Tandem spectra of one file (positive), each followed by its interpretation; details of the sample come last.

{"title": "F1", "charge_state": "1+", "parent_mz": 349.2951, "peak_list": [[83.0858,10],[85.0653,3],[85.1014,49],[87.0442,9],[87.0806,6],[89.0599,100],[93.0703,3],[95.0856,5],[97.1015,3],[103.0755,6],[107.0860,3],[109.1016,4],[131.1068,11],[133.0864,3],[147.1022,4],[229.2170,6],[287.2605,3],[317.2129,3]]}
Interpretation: Likely formula C19H40O5 ([M+H]+, ion C19H41O5+). Likely class: Organooxygen compounds. Confidence 0.96. Retention 640 s.
Peak assignments: 83.0858: C6H11+ | 85.1014: C6H13+ | 87.0442: C4H7O2+ | 87.0806: C5H11O+ | 95.0856: C7H11+ | 103.0755: C5H11O2+ | 131.1068: C7H15O2+ | 229.2170: C14H29O2+
Chance of each structure for C19H40O5 [M+H]+: 8% CCCCCCCCCCOCCOCCOCCOCC(C)O (in silico) | 3% CCCCCCCCCCOCC(C)OCCOCCOCCO (in silico) | 3% CCCCCCCCCCOCCOCCOCCOCCCO (in silico) | 86% something else

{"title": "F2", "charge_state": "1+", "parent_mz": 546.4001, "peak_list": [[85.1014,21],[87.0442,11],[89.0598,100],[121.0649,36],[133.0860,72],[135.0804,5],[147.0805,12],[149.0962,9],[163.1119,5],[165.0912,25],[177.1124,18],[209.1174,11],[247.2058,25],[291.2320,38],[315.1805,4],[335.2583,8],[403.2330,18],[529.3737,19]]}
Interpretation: Tentatively CCCCCCCCCc1ccc(OCCOCCOCCOCCOCCOCCOCCO)cc1 or a related isomer (C29H52O8, [M+NH4]+). Likely class: Benzene and substituted derivatives. Confidence 0.52. Retention 646 s.
Peak assignments: 85.1014: C6H13+ | 87.0442: C4H7O2+ | 121.0649: C8H9O+ | 135.0804: C9H11O+ | 147.0805: C10H11O+ | 149.0962: C10H13O+ | 163.1119: C11H15O+ | 165.0912: C10H13O2+ | 209.1174: C12H17O3+ | 247.2058: C17H27O+ | 291.2320: C19H31O2+ | 403.2330: C20H35O8+ | 529.3737: C29H53O8+
Chance of each structure for C29H52O8 [M+NH4]+: 22% CCCCCCCCCc1ccc(OCCOCCOCCOCCOCCOCCOCCO)cc1 | 18% CCCCCCC(C)(C)c1ccc(OCCOCCOCCOCCOCCOCCOCCO)cc1 | 60% something else

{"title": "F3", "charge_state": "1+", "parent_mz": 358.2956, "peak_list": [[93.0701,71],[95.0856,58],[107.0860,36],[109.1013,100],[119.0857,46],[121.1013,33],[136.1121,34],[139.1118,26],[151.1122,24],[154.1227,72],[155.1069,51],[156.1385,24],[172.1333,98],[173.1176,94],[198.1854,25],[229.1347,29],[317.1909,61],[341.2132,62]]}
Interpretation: Tentative composition C20H40NO4+. Confidence 0.72. Retention 635 s.
Peak assignments: 93.0701: C7H9+ | 95.0856: C7H11+ | 107.0860: C8H11+ | 109.1013: C8H13+ | 119.0857: C9H11+ | 121.1013: C9H13+ | 136.1121: C9H14N+ | 139.1118: C9H15O+ | 151.1122: C10H15O+ | 154.1227: C9H16NO+ | 155.1069: C9H15O2+ | 156.1385: C9H18NO+ | 172.1333: C9H18NO2+ | 173.1176: C9H17O3+ | 198.1854: C12H24NO+

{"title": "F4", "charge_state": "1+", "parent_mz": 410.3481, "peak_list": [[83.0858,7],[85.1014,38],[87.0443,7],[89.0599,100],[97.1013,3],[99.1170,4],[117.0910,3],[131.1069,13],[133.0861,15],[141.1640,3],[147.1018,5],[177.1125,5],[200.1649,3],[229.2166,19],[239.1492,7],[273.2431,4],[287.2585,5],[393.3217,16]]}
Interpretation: Tentatively 2-[2-[2-[2-(2-undecoxyethoxy)ethoxy]ethoxy]ethoxy]ethanol, CCCCCCCCCCCOCCOCCOCCOCCOCCO or a related isomer (C21H44O6, [M+NH4]+). Likely class: Organooxygen compounds. Confidence 0.51. Retention 638 s.
Peak assignments: 83.0858: C6H11+ | 85.1014: C6H13+ | 87.0443: C4H7O2+ | 131.1069: C7H15O2+ | 147.1018: C7H15O3+ | 239.1492: C10H23O6+ | 393.3217: C21H45O6+

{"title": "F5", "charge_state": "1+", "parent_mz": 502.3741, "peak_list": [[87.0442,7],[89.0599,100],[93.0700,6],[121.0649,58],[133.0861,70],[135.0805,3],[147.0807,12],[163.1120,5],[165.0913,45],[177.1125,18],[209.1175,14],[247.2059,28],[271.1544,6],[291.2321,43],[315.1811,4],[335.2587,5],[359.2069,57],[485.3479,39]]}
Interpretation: Tentatively CCCCCCCCCc1ccc(OCCOCCOCCOCCOCCOCCO)cc1 or a related isomer (C27H48O7, [M+NH4]+). Likely class: Benzene and substituted derivatives. Confidence 0.51. Retention 642 s.
Peak assignments: 87.0442: C4H7O2+ | 93.0700: C7H9+ | 121.0649: C8H9O+ | 147.0807: C10H11O+ | 163.1120: C11H15O+ | 165.0913: C10H13O2+ | 209.1175: C12H17O3+ | 247.2059: C17H27O+ | 271.1544: C14H23O5+ | 315.1811: C16H27O6+ | 359.2069: C18H31O7+ | 485.3479: C27H49O7+
Chance of each structure for C27H48O7 [M+NH4]+: 21% CCCCCCC(C)(C)c1ccc(OCCOCCOCCOCCOCCOCCO)cc1 | 14% CCCCCCCCCc1ccc(OCCOCCOCCOCCOCCOCCO)cc1 | 65% something else

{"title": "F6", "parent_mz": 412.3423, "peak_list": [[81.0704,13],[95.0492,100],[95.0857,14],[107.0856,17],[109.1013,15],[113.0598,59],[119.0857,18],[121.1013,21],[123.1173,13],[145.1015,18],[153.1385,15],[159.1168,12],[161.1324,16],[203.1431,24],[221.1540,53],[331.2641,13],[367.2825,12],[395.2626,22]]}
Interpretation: Likely formula C24H42O4 ([M+NH4]+, ion C24H46NO4+). Confidence 0.83. Retention 656 s.
Peak assignments: 81.0704: C6H9+ | 95.0492: C6H7O+ | 95.0857: C7H11+ | 107.0856: C8H11+ | 109.1013: C8H13+ | 113.0598: C6H9O2+ | 119.0857: C9H11+ | 121.1013: C9H13+ | 123.1173: C9H15+ | 145.1015: C11H13+ | 159.1168: C12H15+ | 161.1324: C12H17+ | 203.1431: C14H19O+ | 221.1540: C14H21O2+ | 331.2641: C22H35O2+

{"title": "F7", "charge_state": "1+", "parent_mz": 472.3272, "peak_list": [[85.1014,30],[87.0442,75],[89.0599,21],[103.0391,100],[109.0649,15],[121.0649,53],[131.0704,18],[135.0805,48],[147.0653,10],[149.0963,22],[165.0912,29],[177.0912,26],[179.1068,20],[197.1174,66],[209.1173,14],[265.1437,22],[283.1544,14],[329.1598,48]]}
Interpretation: Tentatively CCCCCCCCCc1ccc(OCCOCCOCCOCCOCC(=O)O)cc1 or a related isomer (C25H42O7, [M+NH4]+). Confidence 0.52. Retention 643 s.
Peak assignments: 85.1014: C6H13+ | 87.0442: C4H7O2+ | 103.0391: C4H7O3+ | 109.0649: C7H9O+ | 121.0649: C8H9O+ | 131.0704: C6H11O3+ | 135.0805: C9H11O+ | 147.0653: C6H11O4+ | 149.0963: C10H13O+ | 165.0912: C10H13O2+ | 177.0912: C11H13O2+ | 179.1068: C11H15O2+ | 197.1174: C11H17O3+ | 209.1173: C12H17O3+ | 283.1544: C15H23O5+ | 329.1598: C16H25O7+
Chance of each structure for C25H42O7 [M+NH4]+: 21% CCCCCCCCCc1ccc(OCCOCCOCCOCCOCC(=O)O)cc1 | 9% CCC(C)CCC(CC)c1ccc(OCCOCCOCCOCCOCC(=O)O)cc1 | 5% CCCCCCC(C)(C)c1ccc(OCCOCCOCCOCCOCC(=O)O)cc1 (in silico) | 65% something else

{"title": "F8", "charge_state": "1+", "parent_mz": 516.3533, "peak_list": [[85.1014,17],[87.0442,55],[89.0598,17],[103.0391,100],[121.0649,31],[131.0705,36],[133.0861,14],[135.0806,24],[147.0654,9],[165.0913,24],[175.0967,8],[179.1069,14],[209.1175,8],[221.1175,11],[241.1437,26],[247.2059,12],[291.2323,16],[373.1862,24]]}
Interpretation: Tentatively CCCCCCCCCc1ccc(OCCOCCOCCOCCOCCOCC(=O)O)cc1 or a related isomer (C27H46O8, [M+NH4]+). Confidence 0.52. Retention 642 s.
Peak assignments: 85.1014: C6H13+ | 87.0442: C4H7O2+ | 103.0391: C4H7O3+ | 121.0649: C8H9O+ | 131.0705: C6H11O3+ | 135.0806: C9H11O+ | 147.0654: C6H11O4+ | 165.0913: C10H13O2+ | 175.0967: C8H15O4+ | 179.1069: C11H15O2+ | 209.1175: C12H17O3+ | 221.1175: C13H17O3+ | 241.1437: C13H21O4+ | 247.2059: C17H27O+ | 291.2323: C19H31O2+ | 373.1862: C18H29O8+
Chance of each structure for C27H46O8 [M+NH4]+: 42% CCCCCCCCCc1ccc(OCCOCCOCCOCCOCCOCC(=O)O)cc1 | 8% CCC(C)CCC(CC)c1ccc(OCCOCCOCCOCCOCCOCC(=O)O)cc1 | 50% something else

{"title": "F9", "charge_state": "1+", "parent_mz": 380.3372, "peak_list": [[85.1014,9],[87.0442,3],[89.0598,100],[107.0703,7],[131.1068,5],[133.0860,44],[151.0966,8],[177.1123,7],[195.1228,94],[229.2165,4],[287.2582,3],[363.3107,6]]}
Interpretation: Tentatively 3,6,9,12-Tetraoxatetracosan-1-ol, CCCCCCCCCCCCOCCOCCOCCOCCO or a related isomer (C20H42O5, [M+NH4]+). Likely class: Organooxygen compounds. Confidence 0.68. Retention 654 s.
Peak assignments: 85.1014: C6H13+ | 107.0703: C4H11O3+ | 131.1068: C7H15O2+ | 151.0966: C6H15O4+ | 195.1228: C8H19O5+ | 363.3107: C20H43O5+
Chance of each structure for C20H42O5 [M+NH4]+: 68% 3,6,9,12-Tetraoxatetracosan-1-ol, CCCCCCCCCCCCOCCOCCOCCOCCO | 9% 2-[2-[2-(2-dodecan-2-yloxyethoxy)ethoxy]ethoxy]ethanol, CCCCCCCCCCC(C)OCCOCCOCCOCCO | 6% 2-[2-[2-(2-dodecan-3-yloxyethoxy)ethoxy]ethoxy]ethanol, CCCCCCCCCC(CC)OCCOCCOCCOCCO | 17% something else

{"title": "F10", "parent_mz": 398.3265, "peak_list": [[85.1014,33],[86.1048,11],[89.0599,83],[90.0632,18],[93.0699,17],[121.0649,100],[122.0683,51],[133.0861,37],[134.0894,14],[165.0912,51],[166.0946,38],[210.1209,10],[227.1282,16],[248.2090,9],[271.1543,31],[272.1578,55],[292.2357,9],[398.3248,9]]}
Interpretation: Tentative composition C23H44NO4+. This scan alone may not settle the call. Confidence 0.82. Retention 648 s.
Peak assignments: 85.1014: C6H13+ | 93.0699: C7H9+ | 121.0649: C8H9O+ | 165.0912: C10H13O2+ | 227.1282: C12H19O4+ | 398.3248: C23H44NO4+ precursor

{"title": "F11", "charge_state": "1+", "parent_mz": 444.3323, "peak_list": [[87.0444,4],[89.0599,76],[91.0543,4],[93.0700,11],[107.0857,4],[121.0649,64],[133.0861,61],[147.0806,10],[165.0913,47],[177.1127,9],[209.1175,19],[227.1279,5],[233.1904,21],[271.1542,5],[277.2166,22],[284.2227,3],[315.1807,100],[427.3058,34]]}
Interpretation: [M+NH4]+ of C24H42O6, probably CC(C)(C)CC(C)(C)c1ccc(OCCOCCOCCOCCOCCO)cc1. Likely class: Benzene and substituted derivatives. Confidence 0.76. Retention 634 s.
Peak assignments: 93.0700: C7H9+ | 121.0649: C8H9O+ | 147.0806: C10H11O+ | 165.0913: C10H13O2+ | 209.1175: C12H17O3+ | 227.1279: C12H19O4+ | 233.1904: C16H25O+ (piece *CCOc1ccc(C(C)(C)CC(C)(C)C)cc1) | 271.1542: C14H23O5+ | 315.1807: C16H27O6+ (piece *c1ccc(OCCOCCOCCOCCOCCO)cc1) | 427.3058: C24H43O6+
Chance of each structure for C24H42O6 [M+NH4]+: 76% CC(C)(C)CC(C)(C)c1ccc(OCCOCCOCCOCCOCCO)cc1 | 24% something else

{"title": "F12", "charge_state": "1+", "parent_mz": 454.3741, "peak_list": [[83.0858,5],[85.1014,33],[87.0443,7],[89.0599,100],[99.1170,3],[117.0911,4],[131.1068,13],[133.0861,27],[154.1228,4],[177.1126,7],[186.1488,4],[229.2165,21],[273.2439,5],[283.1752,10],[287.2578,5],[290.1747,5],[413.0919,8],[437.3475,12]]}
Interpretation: Tentatively CCCCCCCCCCCOCCOCCOCCOCCOCCOCCO or a related isomer (C23H48O7, [M+NH4]+). Likely class: Organooxygen compounds. Confidence 0.51. Retention 637 s.
Peak assignments: 83.0858: C6H11+ | 85.1014: C6H13+ | 87.0443: C4H7O2+ | 89.0599: C4H9O2+ | 117.0911: C6H13O2+ | 131.1068: C7H15O2+ | 133.0861: C6H13O3+ | 154.1228: C9H16NO+ | 177.1126: C8H17O4+ | 186.1488: C10H20NO2+ | 229.2165: C14H29O2+ | 283.1752: C12H27O7+ | 437.3475: C23H49O7+

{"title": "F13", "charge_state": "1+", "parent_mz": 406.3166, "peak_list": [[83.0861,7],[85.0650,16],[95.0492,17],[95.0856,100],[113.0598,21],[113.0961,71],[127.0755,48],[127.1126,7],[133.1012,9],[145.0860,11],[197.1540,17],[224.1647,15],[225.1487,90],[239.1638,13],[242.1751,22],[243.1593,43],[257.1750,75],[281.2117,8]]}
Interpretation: Likely formula C21H40O6 ([M+NH4]+, ion C21H44NO6+). This scan alone may not settle the call. Confidence 0.79. Retention 642 s.
Peak assignments: 83.0861: C6H11+ | 85.0650: C5H9O+ | 95.0492: C6H7O+ | 95.0856: C7H11+ | 113.0598: C6H9O2+ | 113.0961: C7H13O+ | 127.0755: C7H11O2+ | 127.1126: C8H15O+ | 133.1012: C10H13+ | 145.0860: C7H13O3+ | 197.1540: C12H21O2+

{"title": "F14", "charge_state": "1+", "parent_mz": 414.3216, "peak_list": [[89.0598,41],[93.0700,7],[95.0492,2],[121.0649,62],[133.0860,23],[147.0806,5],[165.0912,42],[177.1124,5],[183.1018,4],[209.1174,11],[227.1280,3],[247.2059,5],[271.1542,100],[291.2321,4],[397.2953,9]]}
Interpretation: Likely formula C23H40O5 ([M+NH4]+, ion C23H44NO5+). Confidence 1.00. Retention 644 s.
Peak assignments: 93.0700: C7H9+ | 121.0649: C8H9O+ | 147.0806: C10H11O+ | 165.0912: C10H13O2+ | 209.1174: C12H17O3+ | 271.1542: C14H23O5+ | 397.2953: C23H41O5+
Chance of each structure for C23H40O5 [M+NH4]+: 30% CCCCCCC(C)(C)c1ccc(OCCOCCOCCOCCO)cc1 | 70% something else

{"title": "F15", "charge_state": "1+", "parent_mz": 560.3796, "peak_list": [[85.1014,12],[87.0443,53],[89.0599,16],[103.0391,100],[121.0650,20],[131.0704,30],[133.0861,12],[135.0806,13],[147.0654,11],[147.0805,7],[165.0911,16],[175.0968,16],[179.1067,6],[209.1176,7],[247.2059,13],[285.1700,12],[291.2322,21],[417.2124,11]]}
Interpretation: Tentatively CCCCCCCCCc1ccc(OCCOCCOCCOCCOCCOCCOCC(=O)O)cc1 or a related isomer (C29H50O9, [M+NH4]+). Confidence 0.52. Retention 644 s.
Peak assignments: 85.1014: C6H13+ | 87.0443: C4H7O2+ | 89.0599: C4H9O2+ | 103.0391: C4H7O3+ | 121.0650: C8H9O+ | 131.0704: C6H11O3+ | 133.0861: C6H13O3+ | 135.0806: C9H11O+ | 147.0654: C6H11O4+ | 147.0805: C10H11O+ | 165.0911: C10H13O2+ | 175.0968: C8H15O4+ | 179.1067: C11H15O2+ | 209.1176: C12H17O3+ | 247.2059: C17H27O+ | 285.1700: C15H25O5+ | 291.2322: C19H31O2+ | 417.2124: C20H33O9+
Chance of each structure for C29H50O9 [M+NH4]+: 36% CCCCCCCCCc1ccc(OCCOCCOCCOCCOCCOCCOCC(=O)O)cc1 | 8% CCC(C)CCC(CC)c1ccc(OCCOCCOCCOCCOCCOCCOCC(=O)O)cc1 | 56% something else

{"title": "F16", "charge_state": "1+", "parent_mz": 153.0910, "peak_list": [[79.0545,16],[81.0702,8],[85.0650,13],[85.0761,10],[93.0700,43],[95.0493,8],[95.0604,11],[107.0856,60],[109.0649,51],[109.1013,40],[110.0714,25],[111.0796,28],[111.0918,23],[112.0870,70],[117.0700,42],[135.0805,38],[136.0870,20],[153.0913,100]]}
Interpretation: Ion formula C9H13O2+; adduct and structure open. Confidence 1.00. Retention 651 s.
Peak assignments: 79.0545: C6H7+ | 81.0702: C6H9+ | 85.0650: C5H9O+ | 93.0700: C7H9+ | 95.0493: C6H7O+ | 107.0856: C8H11+ | 109.0649: C7H9O+ | 109.1013: C8H13+ | 111.0796: C7H11O+ | 117.0700: C9H9+ | 135.0805: C9H11O+ | 153.0913: C9H13O2+ precursor

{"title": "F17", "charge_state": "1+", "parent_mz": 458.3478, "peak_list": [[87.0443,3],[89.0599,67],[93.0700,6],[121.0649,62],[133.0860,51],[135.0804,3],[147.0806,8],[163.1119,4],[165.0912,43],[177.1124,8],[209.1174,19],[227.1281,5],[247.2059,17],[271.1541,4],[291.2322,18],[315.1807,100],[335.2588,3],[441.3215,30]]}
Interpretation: Tentatively CCCCCCCCCc1ccc(OCCOCCOCCOCCOCCO)cc1 or a related isomer (C25H44O6, [M+NH4]+). Likely class: Benzene and substituted derivatives. Confidence 0.51. Retention 642 s.
Peak assignments: 93.0700: C7H9+ | 121.0649: C8H9O+ | 147.0806: C10H11O+ | 163.1119: C11H15O+ | 165.0912: C10H13O2+ | 209.1174: C12H17O3+ | 227.1281: C12H19O4+ | 247.2059: C17H27O+ | 315.1807: C16H27O6+ | 441.3215: C25H45O6+
Chance of each structure for C25H44O6 [M+NH4]+: 28% CCCCCCC(C)(C)c1ccc(OCCOCCOCCOCCOCCO)cc1 | 14% CCCCCCCCCc1ccc(OCCOCCOCCOCCOCCO)cc1 | 58% something else

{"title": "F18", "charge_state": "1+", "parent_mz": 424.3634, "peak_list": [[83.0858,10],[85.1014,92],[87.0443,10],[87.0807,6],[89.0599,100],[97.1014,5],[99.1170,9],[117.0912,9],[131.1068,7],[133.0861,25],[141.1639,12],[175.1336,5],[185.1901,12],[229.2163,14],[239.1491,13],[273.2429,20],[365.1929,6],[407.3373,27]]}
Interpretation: [M+NH4]+ of C22H46O6; probably Laureth-5, CCCCCCCCCCCCOCCOCCOCCOCCOCCO or a near isomer. Likely class: Organooxygen compounds. Confidence 0.71. Retention 651 s.
Peak assignments: 83.0858: C6H11+ | 85.1014: C6H13+ | 87.0443: C4H7O2+ | 87.0807: C5H11O+ | 97.1014: C7H13+ | 99.1170: C7H15+ | 117.0912: C6H13O2+ | 131.1068: C7H15O2+ | 141.1639: C10H21+ | 175.1336: C9H19O3+ | 185.1901: C12H25O+ | 229.2163: C14H29O2+ | 239.1491: C10H23O6+ | 407.3373: C22H47O6+

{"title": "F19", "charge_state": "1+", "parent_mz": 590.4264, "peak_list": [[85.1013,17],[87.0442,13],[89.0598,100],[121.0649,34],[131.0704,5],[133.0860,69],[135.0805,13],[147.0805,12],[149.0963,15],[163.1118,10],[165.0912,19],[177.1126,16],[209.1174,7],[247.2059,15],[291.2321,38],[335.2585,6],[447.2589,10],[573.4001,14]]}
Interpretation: Tentatively CCCCCCCCCc1ccc(OCCOCCOCCOCCOCCOCCOCCOCCO)cc1 or a related isomer (C31H56O9, [M+NH4]+). Likely class: Phenol ethers. Confidence 0.52. Retention 647 s.
Peak assignments: 85.1013: C6H13+ | 87.0442: C4H7O2+ | 121.0649: C8H9O+ | 131.0704: C6H11O3+ | 135.0805: C9H11O+ | 147.0805: C10H11O+ | 149.0963: C10H13O+ | 163.1118: C11H15O+ | 165.0912: C10H13O2+ | 209.1174: C12H17O3+ | 247.2059: C17H27O+ | 291.2321: C19H31O2+ | 447.2589: C22H39O9+ | 573.4001: C31H57O9+
Chance of each structure for C31H56O9 [M+NH4]+: 30% CCCCCCCCCc1ccc(OCCOCCOCCOCCOCCOCCOCCOCCO)cc1 | 20% CCCCCCC(C)(C)c1ccc(OCCOCCOCCOCCOCCOCCOCCOCCO)cc1 | 50% something else

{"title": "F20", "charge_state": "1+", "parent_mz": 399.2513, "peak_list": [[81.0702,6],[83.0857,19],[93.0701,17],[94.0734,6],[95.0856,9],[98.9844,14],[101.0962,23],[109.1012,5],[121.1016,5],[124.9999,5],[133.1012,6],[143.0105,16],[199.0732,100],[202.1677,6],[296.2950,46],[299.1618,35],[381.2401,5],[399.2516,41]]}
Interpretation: [M+H]+ of C18H39O7P, probably Tri(butoxyethyl)phosphate, CCCCOCCOP(=O)(OCCOCCCC)OCCOCCCC. Likely class: Organic phosphoric acids and derivatives. Confidence 0.89. Retention 636 s.
Peak assignments: 81.0702: C6H9+ | 83.0857: C6H11+ | 93.0701: C7H9+ | 95.0856: C7H11+ | 98.9844: H4O4P+ | 101.0962: C6H13O+ (piece *CCOCCCC) | 109.1012: C8H13+ | 121.1016: C9H13+ | 124.9999: C2H6O4P+ | 133.1012: C10H13+ | 143.0105: C2H8O5P+ | 199.0732: C6H16O5P+ | 299.1618: C12H28O6P+ (piece *OP(=O)(OCCOCCCC)OCCOCCCC) | 381.2401: C18H38O6P+ | 399.2516: C18H40O7P+ precursor
Chance of each structure for C18H39O7P [M+H]+: 89% Tri(butoxyethyl)phosphate, CCCCOCCOP(=O)(OCCOCCCC)OCCOCCCC | 11% something else

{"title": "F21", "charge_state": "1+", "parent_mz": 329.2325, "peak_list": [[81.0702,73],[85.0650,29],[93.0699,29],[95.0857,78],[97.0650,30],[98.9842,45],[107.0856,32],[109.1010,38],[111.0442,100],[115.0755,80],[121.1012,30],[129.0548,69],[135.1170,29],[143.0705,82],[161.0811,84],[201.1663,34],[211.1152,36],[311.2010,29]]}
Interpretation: Likely formula C18H32O5 ([M+H]+, ion C18H33O5+). Confidence 0.83. Retention 640 s.
Peak assignments: 81.0702: C6H9+ | 85.0650: C5H9O+ | 93.0699: C7H9+ | 95.0857: C7H11+ | 97.0650: C6H9O+ | 107.0856: C8H11+ | 109.1010: C8H13+ | 111.0442: C6H7O2+ | 115.0755: C6H11O2+ | 121.1012: C9H13+ | 129.0548: C6H9O3+ | 135.1170: C10H15+ | 143.0705: C7H11O3+ | 161.0811: C7H13O4+

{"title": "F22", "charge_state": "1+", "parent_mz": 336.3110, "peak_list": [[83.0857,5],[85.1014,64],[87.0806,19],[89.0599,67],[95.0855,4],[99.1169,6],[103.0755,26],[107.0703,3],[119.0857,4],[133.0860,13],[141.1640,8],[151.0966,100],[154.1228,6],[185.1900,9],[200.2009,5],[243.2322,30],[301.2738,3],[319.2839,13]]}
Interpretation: Tentatively Triethylene Glycol Monododecyl Ether, CCCCCCCCCCCCOCCOCCOCCO or a related isomer (C18H38O4, [M+NH4]+). Likely class: Organooxygen compounds. Confidence 0.68. Retention 657 s.
Peak assignments: 83.0857: C6H11+ | 85.1014: C6H13+ | 87.0806: C5H11O+ | 99.1169: C7H15+ | 103.0755: C5H11O2+ | 141.1640: C10H21+ | 151.0966: C6H15O4+ | 154.1228: C9H16NO+ | 243.2322: C15H31O2+ | 319.2839: C18H39O4+

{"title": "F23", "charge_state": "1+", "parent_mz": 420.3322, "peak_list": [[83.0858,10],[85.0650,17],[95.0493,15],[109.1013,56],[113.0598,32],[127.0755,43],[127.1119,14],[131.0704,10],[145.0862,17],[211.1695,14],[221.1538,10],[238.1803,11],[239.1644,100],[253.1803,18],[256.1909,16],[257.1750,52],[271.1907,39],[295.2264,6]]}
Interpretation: Ion formula C22H46NO6+; adduct and structure open. This scan alone may not settle the call. Much of the strong signal is not assigned to this ion. Retention 654 s.

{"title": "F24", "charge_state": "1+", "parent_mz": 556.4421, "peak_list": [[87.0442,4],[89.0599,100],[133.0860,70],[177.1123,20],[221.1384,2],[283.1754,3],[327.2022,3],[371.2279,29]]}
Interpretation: [M+NH4]+ of C28H58O9; probably Octaethylene glycol monododecyl ether, CCCCCCCCCCCCOCCOCCOCCOCCOCCOCCOCCOCCO or a near isomer. Likely class: Organooxygen compounds. Confidence 0.75. Retention 652 s.
Peak assignments: 87.0442: C4H7O2+ | 89.0599: C4H9O2+ | 133.0860: C6H13O3+ | 177.1123: C8H17O4+ | 371.2279: C16H35O9+
Chance of each structure for C28H58O9 [M+NH4]+: 75% Octaethylene glycol monododecyl ether, CCCCCCCCCCCCOCCOCCOCCOCCOCCOCCOCCOCCO | 25% something else

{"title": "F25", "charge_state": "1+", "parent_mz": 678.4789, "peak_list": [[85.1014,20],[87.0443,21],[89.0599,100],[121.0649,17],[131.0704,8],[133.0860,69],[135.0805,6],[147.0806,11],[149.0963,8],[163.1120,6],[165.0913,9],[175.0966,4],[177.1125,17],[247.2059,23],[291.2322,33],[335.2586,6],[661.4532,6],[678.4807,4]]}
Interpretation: Tentatively CCCCCCCCCc1ccc(OCCOCCOCCOCCOCCOCCOCCOCCOCCOCCO)cc1 or a related isomer (C35H64O11, [M+NH4]+). Likely class: Phenol ethers. Confidence 0.52. Retention 643 s.
Peak assignments: 85.1014: C6H13+ | 87.0443: C4H7O2+ | 89.0599: C4H9O2+ | 121.0649: C8H9O+ | 131.0704: C6H11O3+ | 133.0860: C6H13O3+ | 135.0805: C9H11O+ | 147.0806: C10H11O+ | 149.0963: C10H13O+ | 163.1120: C11H15O+ | 165.0913: C10H13O2+ | 175.0966: C8H15O4+ | 177.1125: C8H17O4+ | 247.2059: C17H27O+ | 291.2322: C19H31O2+ | 335.2586: C21H35O3+ | 661.4532: C35H65O11+ | 678.4807: C35H68NO11+ precursor
Chance of each structure for C35H64O11 [M+NH4]+: 18% CCCCCCCCCc1ccc(OCCOCCOCCOCCOCCOCCOCCOCCOCCOCCO)cc1 | 14% CCCCCCC(C)(C)c1ccc(OCCOCCOCCOCCOCCOCCOCCOCCOCCOCCO)cc1 | 6% CC(C)CC(C)CC(C)c1ccc(OCCOCCOCCOCCOCCOCCOCCOCCOCCOCCO)cc1 | 62% something else

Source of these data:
Source given for the study: environmental samples
Acquired on: Q Exactive
Setting: coral reef
Material: reef water dissolved organic matter
Project: Moorea2021 Diel PearlJam Recharge
Repository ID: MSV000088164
